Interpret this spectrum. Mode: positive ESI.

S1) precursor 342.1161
	73.066(93) = C4H9O+
	101.060(167) = C5H9O2+
	115.039(74) = C5H7O3+
	117.055(346) = C5H9O3+
	145.050(390) = C6H9O4+ loss of C7H12NNaO4
	168.063(118) = C6H11NNaO3+ loss of C7H10O5
	189.076(84) = C8H13O5+ loss of C5H8NNaO3
	199.060(73) = C9H11O5+ loss of C4H10NNaO3
	242.100(126) = C9H17NNaO5+ loss of C4H4O3
	342.116(1000) = C13H21NNaO8+ precursor
Ion C13H21NNaO8+, likely [M+Na]+ of C13H21NO8; structure open. This ion alone may not settle the call. Observed at 2.0 min.

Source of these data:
Organism or sample type: Fusarium fujikuroi
Instrument: Q Exactive
Material: culture extract
Medium: high-nitrogen ICI medium (60 mM NH4NO3)
Treatment: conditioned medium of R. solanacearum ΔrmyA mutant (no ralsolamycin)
Data set: Fusarium
